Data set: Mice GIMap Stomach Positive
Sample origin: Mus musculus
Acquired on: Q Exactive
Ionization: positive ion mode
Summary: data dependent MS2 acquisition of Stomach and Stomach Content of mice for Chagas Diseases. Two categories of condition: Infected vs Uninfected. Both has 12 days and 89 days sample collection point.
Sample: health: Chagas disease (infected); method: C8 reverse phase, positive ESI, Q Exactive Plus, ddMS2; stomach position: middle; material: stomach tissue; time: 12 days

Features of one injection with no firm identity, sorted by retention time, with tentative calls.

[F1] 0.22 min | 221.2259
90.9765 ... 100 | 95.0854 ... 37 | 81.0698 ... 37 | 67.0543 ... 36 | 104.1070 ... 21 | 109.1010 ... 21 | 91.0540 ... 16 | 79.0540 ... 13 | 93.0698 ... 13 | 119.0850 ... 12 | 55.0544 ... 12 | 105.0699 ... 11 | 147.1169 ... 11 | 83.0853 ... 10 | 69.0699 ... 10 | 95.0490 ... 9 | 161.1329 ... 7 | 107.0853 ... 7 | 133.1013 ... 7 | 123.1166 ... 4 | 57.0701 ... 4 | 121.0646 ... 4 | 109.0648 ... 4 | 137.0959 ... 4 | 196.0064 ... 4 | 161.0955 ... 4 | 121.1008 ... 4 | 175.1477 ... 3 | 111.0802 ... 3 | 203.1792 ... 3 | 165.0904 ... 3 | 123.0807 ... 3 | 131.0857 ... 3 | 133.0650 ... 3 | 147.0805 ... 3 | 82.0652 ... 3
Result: Ion formula C16H29+; adduct and structure open.
Annotated peaks: m/z 123.1166 C9H15+ (loss of C7H14); m/z 109.1010 C8H13+ (loss of C8H16); m/z 107.0853 C8H11+ (loss of C8H18); m/z 95.0854 C7H11+ (loss of C9H18); m/z 93.0698 C7H9+ (loss of C9H20); m/z 83.0853 C6H11+ (loss of C10H18); m/z 81.0698 C6H9+ (loss of C10H20); m/z 79.0540 C6H7+ (loss of C10H22); m/z 69.0699 C5H9+ (loss of C11H20); m/z 67.0543 C5H7+ (loss of C11H22); m/z 57.0701 C4H9+ (loss of C12H20); m/z 55.0544 C4H7+ (loss of C12H22)

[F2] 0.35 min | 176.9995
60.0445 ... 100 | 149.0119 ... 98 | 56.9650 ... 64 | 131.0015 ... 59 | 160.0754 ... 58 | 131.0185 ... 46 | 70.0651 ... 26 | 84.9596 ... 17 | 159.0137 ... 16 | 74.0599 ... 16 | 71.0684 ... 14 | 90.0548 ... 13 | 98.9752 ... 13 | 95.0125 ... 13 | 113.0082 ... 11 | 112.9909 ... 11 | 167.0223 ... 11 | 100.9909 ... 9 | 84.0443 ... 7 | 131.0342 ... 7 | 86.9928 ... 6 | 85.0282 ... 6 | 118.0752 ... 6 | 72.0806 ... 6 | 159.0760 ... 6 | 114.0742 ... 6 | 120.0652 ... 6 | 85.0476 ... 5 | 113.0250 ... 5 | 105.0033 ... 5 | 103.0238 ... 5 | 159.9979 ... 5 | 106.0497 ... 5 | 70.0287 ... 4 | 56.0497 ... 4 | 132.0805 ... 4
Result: Unassigned.

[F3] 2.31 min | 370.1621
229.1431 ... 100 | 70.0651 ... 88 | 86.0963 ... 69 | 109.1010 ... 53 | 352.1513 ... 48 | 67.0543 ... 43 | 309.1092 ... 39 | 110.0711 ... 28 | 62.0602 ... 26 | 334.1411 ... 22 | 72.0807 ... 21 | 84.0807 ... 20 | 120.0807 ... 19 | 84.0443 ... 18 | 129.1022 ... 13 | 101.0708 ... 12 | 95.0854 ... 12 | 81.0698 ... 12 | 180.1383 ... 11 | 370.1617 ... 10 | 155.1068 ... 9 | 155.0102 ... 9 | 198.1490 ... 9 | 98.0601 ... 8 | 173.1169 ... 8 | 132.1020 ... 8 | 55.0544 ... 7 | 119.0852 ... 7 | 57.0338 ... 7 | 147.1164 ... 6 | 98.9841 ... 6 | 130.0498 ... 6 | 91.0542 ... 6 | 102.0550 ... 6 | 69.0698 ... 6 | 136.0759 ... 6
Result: A weak lead: LPE 9:1;O, C14H28NO8P, [M+H]+.
Annotated peaks: m/z 370.1617 precursor; m/z 352.1513 C14H27NO7P+ (loss of H2O); m/z 334.1411 C14H25NO6P+ (loss of 2 H2O); m/z 309.1092 C12H22O7P+ (loss of C2H7NO); m/z 229.1431 C12H21O4+ (loss of C2H8NO4P); m/z 198.1490 C11H20NO2+ (loss of C3H9O6P); m/z 180.1383 C11H18NO+ (loss of C3H11O7P); m/z 173.1169 C9H17O3+ (loss of C5H12NO5P); m/z 155.1068 C9H15O2+; m/z 155.0102 C3H8O5P+; m/z 147.1164 C11H15+; m/z 136.0759 C8H10NO+; m/z 132.1020 C6H14NO2+; m/z 130.0498 C5H8NO3+; m/z 120.0807 C8H10N+; m/z 119.0852 C9H11+; m/z 109.1010 C8H13+; m/z 102.0550 C4H8NO2+; m/z 98.9841 H4O4P+; m/z 98.0601 C5H8NO+; m/z 95.0854 C7H11+; m/z 91.0542 C7H7+; m/z 86.0963 C5H12N+; m/z 84.0807 C5H10N+; m/z 84.0443 C4H6NO+; m/z 81.0698 C6H9+; m/z 72.0807 C4H10N+; m/z 70.0651 C4H8N+; m/z 69.0698 C5H9+; m/z 67.0543 C5H7+; m/z 62.0602 C2H8NO+; m/z 57.0338 C3H5O+; m/z 55.0544 C4H7+

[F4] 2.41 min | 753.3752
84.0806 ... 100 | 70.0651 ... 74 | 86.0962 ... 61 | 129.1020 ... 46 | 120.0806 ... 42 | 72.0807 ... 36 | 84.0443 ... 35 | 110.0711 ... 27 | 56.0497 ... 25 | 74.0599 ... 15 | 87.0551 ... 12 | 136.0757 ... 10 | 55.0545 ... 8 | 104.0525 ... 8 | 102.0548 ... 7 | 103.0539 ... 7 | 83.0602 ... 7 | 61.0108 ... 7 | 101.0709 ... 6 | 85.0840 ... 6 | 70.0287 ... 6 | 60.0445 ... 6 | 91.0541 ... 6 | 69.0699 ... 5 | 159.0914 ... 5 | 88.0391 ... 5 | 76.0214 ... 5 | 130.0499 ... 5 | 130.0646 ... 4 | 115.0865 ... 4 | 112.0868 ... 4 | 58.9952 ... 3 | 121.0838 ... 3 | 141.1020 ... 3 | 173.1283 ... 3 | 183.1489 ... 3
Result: Ranked ion formulas (unconfirmed): C32H57N4O16+ 0.51. The first would be C32H56N4O16 as [M+H]+. Under C32H57N4O16+: main product ions: 159.0914 C10H11N2+, 136.0757 C8H10NO+, 130.0499 C5H8NO3+, 129.1020 C6H13N2O+, 120.0806 C8H10N+, 110.0711 C5H8N3+, 103.0539 C8H7+, 102.0548 C4H8NO2+, 101.0709 C4H9N2O+, 91.0541 C7H7+, 88.0391 C3H6NO2+, 87.0551 C3H7N2O+, 86.0962 C5H12N+, 84.0806 C5H10N+, 84.0443 C4H6NO+, 83.0602 C4H7N2+, 74.0599 C3H8NO+, 72.0807 C4H10N+, 70.0651 C4H8N+, 70.0287 C3H4NO+, 69.0699 C5H9+, 60.0445 C2H6NO+, 56.0497 C3H6N+, 55.0545 C4H7+.

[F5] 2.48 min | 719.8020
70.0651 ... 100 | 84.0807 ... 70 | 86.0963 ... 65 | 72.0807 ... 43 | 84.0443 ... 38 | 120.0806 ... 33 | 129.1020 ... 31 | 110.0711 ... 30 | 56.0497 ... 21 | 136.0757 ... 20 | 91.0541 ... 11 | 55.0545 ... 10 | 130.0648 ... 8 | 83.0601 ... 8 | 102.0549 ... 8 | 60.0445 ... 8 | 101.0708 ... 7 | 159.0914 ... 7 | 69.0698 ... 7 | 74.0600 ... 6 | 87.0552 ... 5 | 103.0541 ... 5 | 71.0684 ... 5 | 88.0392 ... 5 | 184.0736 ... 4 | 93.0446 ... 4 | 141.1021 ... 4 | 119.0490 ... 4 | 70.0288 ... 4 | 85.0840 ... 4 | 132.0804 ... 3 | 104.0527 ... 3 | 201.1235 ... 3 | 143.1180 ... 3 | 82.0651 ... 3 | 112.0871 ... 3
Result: Small ions: 159.0914 C10H11N2+, 136.0757 C8H10NO+, 130.0648 C9H8N+, 129.1020 C6H13N2O+, 120.0806 C8H10N+, 110.0711 C5H8N3+, 103.0541 C8H7+, 102.0549 C4H8NO2+, 101.0708 C4H9N2O+, 91.0541 C7H7+, 87.0552 C3H7N2O+, 86.0963 C5H12N+, 84.0807 C5H10N+, 84.0443 C4H6NO+, 83.0601 C4H7N2+, 74.0600 C3H8NO+, 72.0807 C4H10N+, 70.0651 C4H8N+, 69.0698 C5H9+, 60.0445 C2H6NO+, 56.0497 C3H6N+, 55.0545 C4H7+. Possible markers: 136.0757 (tyrosine immonium), 120.0806 (phenylalanine immonium), 110.0711 (histidine immonium).

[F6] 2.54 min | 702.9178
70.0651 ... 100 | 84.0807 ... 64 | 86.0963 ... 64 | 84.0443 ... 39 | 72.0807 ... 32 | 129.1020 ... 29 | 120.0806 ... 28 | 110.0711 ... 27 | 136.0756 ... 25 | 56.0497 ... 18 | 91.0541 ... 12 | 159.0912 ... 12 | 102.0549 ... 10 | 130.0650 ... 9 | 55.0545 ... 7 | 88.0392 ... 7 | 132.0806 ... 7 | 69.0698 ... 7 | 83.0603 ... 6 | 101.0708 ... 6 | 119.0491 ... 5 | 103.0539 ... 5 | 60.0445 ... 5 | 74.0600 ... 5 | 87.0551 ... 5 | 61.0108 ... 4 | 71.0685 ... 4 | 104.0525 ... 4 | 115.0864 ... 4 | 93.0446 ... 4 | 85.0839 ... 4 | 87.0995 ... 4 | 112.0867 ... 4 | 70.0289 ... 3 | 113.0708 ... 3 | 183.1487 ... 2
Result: Small ions: 159.0912 C10H11N2+, 136.0756 C8H10NO+, 132.0806 C9H10N+, 130.0650 C9H8N+, 129.1020 C6H13N2O+, 120.0806 C8H10N+, 110.0711 C5H8N3+, 103.0539 C8H7+, 102.0549 C4H8NO2+, 101.0708 C4H9N2O+, 91.0541 C7H7+, 88.0392 C3H6NO2+, 86.0963 C5H12N+, 84.0807 C5H10N+, 84.0443 C4H6NO+, 83.0603 C4H7N2+, 72.0807 C4H10N+, 70.0651 C4H8N+, 69.0698 C5H9+, 56.0497 C3H6N+, 55.0545 C4H7+. Possible markers: 136.0756 (tyrosine immonium), 120.0806 (phenylalanine immonium), 110.0711 (histidine immonium).

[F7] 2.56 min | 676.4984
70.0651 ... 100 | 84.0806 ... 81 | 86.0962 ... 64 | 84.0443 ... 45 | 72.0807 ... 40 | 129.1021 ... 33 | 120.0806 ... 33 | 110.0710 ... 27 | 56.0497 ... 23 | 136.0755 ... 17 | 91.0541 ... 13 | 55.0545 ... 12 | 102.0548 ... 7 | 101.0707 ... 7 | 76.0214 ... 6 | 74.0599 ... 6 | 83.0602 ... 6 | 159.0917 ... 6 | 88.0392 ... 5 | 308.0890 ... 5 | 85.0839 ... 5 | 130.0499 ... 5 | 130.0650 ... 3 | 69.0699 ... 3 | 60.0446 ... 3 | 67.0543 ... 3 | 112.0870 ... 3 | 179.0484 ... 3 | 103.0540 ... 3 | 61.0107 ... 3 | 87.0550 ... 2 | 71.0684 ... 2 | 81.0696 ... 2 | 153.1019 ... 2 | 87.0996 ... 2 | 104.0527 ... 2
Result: Small ions: 159.0917 C10H11N2+, 136.0755 C8H10NO+, 129.1021 C6H13N2O+, 120.0806 C8H10N+, 110.0710 C5H8N3+, 102.0548 C4H8NO2+, 101.0707 C4H9N2O+, 91.0541 C7H7+, 88.0392 C3H6NO2+, 86.0962 C5H12N+, 84.0806 C5H10N+, 84.0443 C4H6NO+, 83.0602 C4H7N2+, 74.0599 C3H8NO+, 72.0807 C4H10N+, 70.0651 C4H8N+, 56.0497 C3H6N+, 55.0545 C4H7+. Possible markers: 136.0755 (tyrosine immonium), 120.0806 (phenylalanine immonium), 110.0710 (histidine immonium).

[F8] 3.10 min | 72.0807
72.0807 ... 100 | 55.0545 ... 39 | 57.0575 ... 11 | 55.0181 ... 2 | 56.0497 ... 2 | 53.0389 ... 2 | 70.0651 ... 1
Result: Ion formula C4H10N+; adduct and structure open.
Annotated peaks: m/z 72.0807 precursor; m/z 56.0497 C3H6N+ (loss of CH4); m/z 55.0545 C4H7+ (loss of NH3)

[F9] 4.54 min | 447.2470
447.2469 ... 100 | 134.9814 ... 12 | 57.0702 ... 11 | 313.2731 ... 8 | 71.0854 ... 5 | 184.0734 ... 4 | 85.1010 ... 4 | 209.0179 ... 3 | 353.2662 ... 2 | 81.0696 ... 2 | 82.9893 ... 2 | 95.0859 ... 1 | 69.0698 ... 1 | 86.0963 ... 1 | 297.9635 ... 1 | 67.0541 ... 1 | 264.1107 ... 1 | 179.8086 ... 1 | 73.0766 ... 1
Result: Ranked ion formulas (unconfirmed): C20H41NaO7P+ 0.78. The first would be C20H41O7P as [M+Na]+. Under C20H41NaO7P+: fragments: 353.2662 C19H38NaO4+, 313.2731 C19H37O3+, 209.0179 C4H11NaO6P+, 134.9814 CH5NaO4P+, 95.0859 C7H11+, 85.1010 C6H13+, 81.0696 C6H9+, 71.0854 C5H11+, 69.0698 C5H9+, 67.0541 C5H7+, 57.0702 C4H9+.

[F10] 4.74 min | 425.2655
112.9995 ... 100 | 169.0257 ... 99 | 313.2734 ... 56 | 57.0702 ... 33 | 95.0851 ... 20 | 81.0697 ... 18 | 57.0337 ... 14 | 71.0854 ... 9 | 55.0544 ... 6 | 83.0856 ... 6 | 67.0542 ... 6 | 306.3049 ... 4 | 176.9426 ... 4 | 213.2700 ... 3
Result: Tentatively CCCCCCCCCCCCCCCC(=O)OCC(O)COP(=O)(O)OC or a related isomer (C20H41O7P, [M+H]+).
Annotated peaks: m/z 313.2734 C19H37O3+ (loss of CH5O4P); m/z 169.0257 C4H10O5P+; m/z 112.9995 CH6O4P+; m/z 95.0851 C7H11+; m/z 83.0856 C6H11+; m/z 81.0697 C6H9+; m/z 71.0854 C5H11+; m/z 67.0542 C5H7+; m/z 57.0702 C4H9+; m/z 57.0337 C3H5O+; m/z 55.0544 C4H7+
Possible structures for C20H41O7P [M+H]+ (probability): CCCCCCCCCCCCCCCC(=O)OCC(O)COP(=O)(O)OC: 0.40; CCCCCCCCCCCCCCCC(=O)OC(CO)COP(=O)(O)OC (in silico): 0.03; none of these: 0.57

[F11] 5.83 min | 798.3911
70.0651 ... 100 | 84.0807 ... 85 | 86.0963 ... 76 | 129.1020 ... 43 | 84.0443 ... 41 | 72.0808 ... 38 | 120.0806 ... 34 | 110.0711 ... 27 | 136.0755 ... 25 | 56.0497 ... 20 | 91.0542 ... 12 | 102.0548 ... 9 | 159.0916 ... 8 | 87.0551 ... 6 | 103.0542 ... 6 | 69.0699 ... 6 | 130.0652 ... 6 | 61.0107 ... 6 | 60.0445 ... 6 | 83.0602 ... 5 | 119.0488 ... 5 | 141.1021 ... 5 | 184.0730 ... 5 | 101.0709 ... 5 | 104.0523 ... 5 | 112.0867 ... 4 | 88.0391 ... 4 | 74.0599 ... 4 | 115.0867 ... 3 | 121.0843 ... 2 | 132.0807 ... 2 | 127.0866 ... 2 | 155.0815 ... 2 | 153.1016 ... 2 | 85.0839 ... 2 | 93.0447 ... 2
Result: Small ions: 159.0916 C10H11N2+, 141.1021 C7H13N2O+, 136.0755 C8H10NO+, 130.0652 C9H8N+, 129.1020 C6H13N2O+, 120.0806 C8H10N+, 110.0711 C5H8N3+, 103.0542 C8H7+, 102.0548 C4H8NO2+, 91.0542 C7H7+, 87.0551 C3H7N2O+, 86.0963 C5H12N+, 84.0807 C5H10N+, 84.0443 C4H6NO+, 83.0602 C4H7N2+, 72.0808 C4H10N+, 70.0651 C4H8N+, 69.0699 C5H9+, 60.0445 C2H6NO+, 56.0497 C3H6N+. Possible markers: 136.0755 (tyrosine immonium), 120.0806 (phenylalanine immonium), 110.0711 (histidine immonium).

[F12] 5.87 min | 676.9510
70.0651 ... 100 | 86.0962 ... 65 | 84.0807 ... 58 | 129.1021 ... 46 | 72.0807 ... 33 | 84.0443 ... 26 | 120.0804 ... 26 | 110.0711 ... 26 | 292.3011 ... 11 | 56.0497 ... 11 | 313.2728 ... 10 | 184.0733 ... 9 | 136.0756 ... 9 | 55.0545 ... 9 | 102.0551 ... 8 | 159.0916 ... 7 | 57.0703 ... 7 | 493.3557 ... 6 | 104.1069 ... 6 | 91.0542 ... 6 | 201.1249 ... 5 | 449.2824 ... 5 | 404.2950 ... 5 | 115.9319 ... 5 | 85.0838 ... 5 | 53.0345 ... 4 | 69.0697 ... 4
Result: Small ions: 159.0916 C10H11N2+, 136.0756 C8H10NO+, 129.1021 C6H13N2O+, 120.0804 C8H10N+, 110.0711 C5H8N3+, 104.1069 C5H14NO+, 102.0551 C4H8NO2+, 91.0542 C7H7+, 86.0962 C5H12N+, 84.0807 C5H10N+, 84.0443 C4H6NO+, 72.0807 C4H10N+, 70.0651 C4H8N+, 57.0703 C4H9+, 56.0497 C3H6N+, 55.0545 C4H7+. Possible markers: 120.0804 (phenylalanine immonium), 110.0711 (histidine immonium), 84.0807 (lysine or pipecolate immonium).

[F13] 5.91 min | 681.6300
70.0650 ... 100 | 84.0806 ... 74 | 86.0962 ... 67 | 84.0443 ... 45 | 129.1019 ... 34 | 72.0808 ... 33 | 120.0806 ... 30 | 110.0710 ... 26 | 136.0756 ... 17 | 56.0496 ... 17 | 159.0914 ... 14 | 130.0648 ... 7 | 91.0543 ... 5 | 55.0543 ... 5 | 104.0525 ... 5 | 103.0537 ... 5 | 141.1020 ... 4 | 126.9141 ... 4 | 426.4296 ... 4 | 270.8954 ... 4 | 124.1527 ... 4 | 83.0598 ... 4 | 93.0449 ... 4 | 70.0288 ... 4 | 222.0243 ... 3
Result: Ranked ion formulas (unconfirmed): C42H85N2O2S+ 0.30. Small ions: 159.0914 C10H11N2+, 136.0756 C8H10NO+, 130.0648 C9H8N+, 129.1019 C6H13N2O+, 120.0806 C8H10N+, 110.0710 C5H8N3+, 91.0543 C7H7+, 86.0962 C5H12N+, 84.0806 C5H10N+, 84.0443 C4H6NO+, 72.0808 C4H10N+, 70.0650 C4H8N+, 56.0496 C3H6N+, 55.0543 C4H7+. Possible markers: 136.0756 (tyrosine immonium), 120.0806 (phenylalanine immonium), 110.0710 (histidine immonium).

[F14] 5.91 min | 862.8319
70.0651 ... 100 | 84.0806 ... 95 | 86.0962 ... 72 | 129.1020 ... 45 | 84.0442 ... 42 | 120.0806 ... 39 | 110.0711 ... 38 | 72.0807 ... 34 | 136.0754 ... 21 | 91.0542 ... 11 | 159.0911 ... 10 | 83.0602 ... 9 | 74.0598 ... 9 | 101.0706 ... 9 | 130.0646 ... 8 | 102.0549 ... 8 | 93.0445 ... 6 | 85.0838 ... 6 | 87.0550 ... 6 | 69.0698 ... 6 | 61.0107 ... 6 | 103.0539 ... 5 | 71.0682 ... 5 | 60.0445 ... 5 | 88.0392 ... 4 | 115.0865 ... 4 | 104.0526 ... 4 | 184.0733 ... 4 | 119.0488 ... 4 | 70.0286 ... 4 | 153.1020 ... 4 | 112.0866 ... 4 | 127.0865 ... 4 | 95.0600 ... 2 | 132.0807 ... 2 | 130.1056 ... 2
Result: Small ions: 159.0911 C10H11N2+, 136.0754 C8H10NO+, 130.0646 C9H8N+, 129.1020 C6H13N2O+, 120.0806 C8H10N+, 110.0711 C5H8N3+, 102.0549 C4H8NO2+, 101.0706 C4H9N2O+, 93.0445 C5H5N2+, 91.0542 C7H7+, 87.0550 C3H7N2O+, 86.0962 C5H12N+, 84.0806 C5H10N+, 84.0442 C4H6NO+, 83.0602 C4H7N2+, 74.0598 C3H8NO+, 72.0807 C4H10N+, 70.0651 C4H8N+, 69.0698 C5H9+. Possible markers: 136.0754 (tyrosine immonium), 120.0806 (phenylalanine immonium), 110.0711 (histidine immonium).

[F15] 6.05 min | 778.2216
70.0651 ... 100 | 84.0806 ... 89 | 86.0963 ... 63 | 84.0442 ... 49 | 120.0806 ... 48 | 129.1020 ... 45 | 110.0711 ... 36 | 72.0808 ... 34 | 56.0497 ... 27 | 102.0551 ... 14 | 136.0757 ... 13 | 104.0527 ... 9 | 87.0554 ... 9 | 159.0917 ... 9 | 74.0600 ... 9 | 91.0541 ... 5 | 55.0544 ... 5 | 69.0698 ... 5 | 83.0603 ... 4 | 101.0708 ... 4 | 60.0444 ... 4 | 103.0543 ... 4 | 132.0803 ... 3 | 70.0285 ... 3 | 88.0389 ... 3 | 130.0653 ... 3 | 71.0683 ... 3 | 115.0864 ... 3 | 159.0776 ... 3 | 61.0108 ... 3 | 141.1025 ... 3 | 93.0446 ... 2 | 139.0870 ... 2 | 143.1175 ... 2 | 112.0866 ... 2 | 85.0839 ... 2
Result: Small ions: 159.0917 C10H11N2+, 136.0757 C8H10NO+, 129.1020 C6H13N2O+, 120.0806 C8H10N+, 110.0711 C5H8N3+, 102.0551 C4H8NO2+, 87.0554 C3H7N2O+, 86.0963 C5H12N+, 84.0806 C5H10N+, 84.0442 C4H6NO+, 74.0600 C3H8NO+, 72.0808 C4H10N+, 70.0651 C4H8N+, 56.0497 C3H6N+. Possible markers: 120.0806 (phenylalanine immonium), 110.0711 (histidine immonium), 86.0963 (leucine or isoleucine immonium).

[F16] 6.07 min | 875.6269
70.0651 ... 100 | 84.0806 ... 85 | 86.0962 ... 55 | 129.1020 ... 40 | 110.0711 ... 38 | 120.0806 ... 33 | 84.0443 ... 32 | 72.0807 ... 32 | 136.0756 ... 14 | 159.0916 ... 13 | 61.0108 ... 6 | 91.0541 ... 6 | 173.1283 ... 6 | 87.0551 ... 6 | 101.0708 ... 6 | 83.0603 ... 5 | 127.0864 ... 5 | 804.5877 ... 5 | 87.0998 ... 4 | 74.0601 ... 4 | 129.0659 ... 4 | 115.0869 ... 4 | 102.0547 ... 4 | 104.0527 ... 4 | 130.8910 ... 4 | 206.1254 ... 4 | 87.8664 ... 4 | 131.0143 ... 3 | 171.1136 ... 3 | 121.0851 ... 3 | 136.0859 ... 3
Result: Small ions: 173.1283 C8H17N2O2+, 159.0916 C10H11N2+, 136.0756 C8H10NO+, 129.1020 C6H13N2O+, 120.0806 C8H10N+, 110.0711 C5H8N3+, 101.0708 C4H9N2O+, 91.0541 C7H7+, 87.0551 C3H7N2O+, 86.0962 C5H12N+, 84.0806 C5H10N+, 84.0443 C4H6NO+, 72.0807 C4H10N+, 70.0651 C4H8N+. Possible markers: 120.0806 (phenylalanine immonium), 110.0711 (histidine immonium), 86.0962 (leucine or isoleucine immonium).
